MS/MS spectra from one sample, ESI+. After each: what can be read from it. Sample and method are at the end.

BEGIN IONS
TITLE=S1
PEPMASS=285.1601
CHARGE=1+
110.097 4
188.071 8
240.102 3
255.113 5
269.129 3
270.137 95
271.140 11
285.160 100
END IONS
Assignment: C17H21N2O2+; most likely C17H20N2O2 as [M+H]+. No structure assigned. This scan alone may not settle the call. Confidence 0.71. Elutes at 2487 s.
Peaks:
188.071 C11H10NO2+ loss of C6H11N
270.137 C16H18N2O2+•
285.160 precursor

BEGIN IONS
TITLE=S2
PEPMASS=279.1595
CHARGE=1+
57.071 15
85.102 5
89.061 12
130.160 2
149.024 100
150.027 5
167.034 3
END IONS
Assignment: C16H23O4+; most likely C16H22O4 as [M+H]+. No structure assigned. Likely class: Benzene and substituted derivatives. Confidence 0.99. Elutes at 2440 s.
Peaks:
57.071 C4H9+
85.102 C6H13+ loss of C10H10O4
149.024 C8H5O3+ loss of C8H18O
Chance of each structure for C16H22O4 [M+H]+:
Dibutyl phthalate, CCCCOC(=O)c1ccccc1C(=O)OCCCC: 0.30
Diisobutyl phthalate, CC(C)COC(=O)c1ccccc1C(=O)OCC(C)C: 0.11
something else: 0.59

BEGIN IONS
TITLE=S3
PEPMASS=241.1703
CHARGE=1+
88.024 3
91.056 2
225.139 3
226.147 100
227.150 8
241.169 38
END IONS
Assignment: Tentatively N,n,n',n'-tetramethylbenzidine, CN(C)c1ccc(-c2ccc(N(C)C)cc2)cc1 or a related isomer (C16H20N2, [M+H]+). Confidence 0.51. Elutes at 2467 s.
Peaks:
226.147 C15H18N2+•
241.169 precursor
Chance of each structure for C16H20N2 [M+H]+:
N,n,n',n'-tetramethylbenzidine, CN(C)c1ccc(-c2ccc(N(C)C)cc2)cc1: 0.36
3,3',5,5'-Tetramethylbenzidine, Cc1cc(-c2cc(C)c(N)c(C)c2)cc(C)c1N: 0.06
something else: 0.58

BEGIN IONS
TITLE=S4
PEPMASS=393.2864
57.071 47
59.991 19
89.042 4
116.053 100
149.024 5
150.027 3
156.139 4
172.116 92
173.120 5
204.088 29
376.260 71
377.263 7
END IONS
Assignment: Composition C21H37N4O3+; not identified further. Another ion of the same compound would help confirm this. Much of the strong signal is not assigned to this ion. Elutes at 2494 s.

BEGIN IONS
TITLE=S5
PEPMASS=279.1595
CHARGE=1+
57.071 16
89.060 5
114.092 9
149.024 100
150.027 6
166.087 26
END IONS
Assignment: C16H23O4+; most likely C16H22O4 as [M+H]+. No structure assigned. Likely class: Benzene and substituted derivatives. Confidence 0.89. Elutes at 2476 s.
Peaks:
57.071 C4H9+
149.024 C8H5O3+ loss of C8H18O
Chance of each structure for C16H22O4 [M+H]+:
Dibutyl phthalate, CCCCOC(=O)c1ccccc1C(=O)OCCCC: 0.21
Diisobutyl phthalate, CC(C)COC(=O)c1ccccc1C(=O)OCC(C)C: 0.09
Octyl hydrogen phthalate, CCCCCCCCOC(=O)c1ccccc1C(=O)O: 0.09
something else: 0.61

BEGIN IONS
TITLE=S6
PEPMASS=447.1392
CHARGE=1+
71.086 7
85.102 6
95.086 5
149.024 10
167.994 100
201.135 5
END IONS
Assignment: Fragments with one fitting formula: 149.024 C8H5O3+, 95.086 C7H11+, 85.102 C6H13+, 71.086 C5H11+. Elutes at 2580 s.

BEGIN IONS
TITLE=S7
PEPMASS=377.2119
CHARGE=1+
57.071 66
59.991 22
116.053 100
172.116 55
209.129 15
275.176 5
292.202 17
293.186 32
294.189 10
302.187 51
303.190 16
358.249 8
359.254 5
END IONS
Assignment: Tentative composition C18H37N2S3+. Confidence 0.67. Elutes at 2463 s.
Peaks:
57.071 C4H9+
59.991 CH2NS+
116.053 C5H10NS+
172.116 C9H18NS+
Chance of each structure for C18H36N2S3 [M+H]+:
dibutylcarbamothioyl N,N-dibutylcarbamodithioate, CCCCN(CCCC)C(=S)SC(=S)N(CCCC)CCCC: 0.30
CC(C)CN(CC(C)C)C(=S)SC(=S)N(CC(C)C)CC(C)C: 0.13
something else: 0.57

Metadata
Source given for the study: environmental samples
Sample: method: hydroxyl derivatization
Dataset: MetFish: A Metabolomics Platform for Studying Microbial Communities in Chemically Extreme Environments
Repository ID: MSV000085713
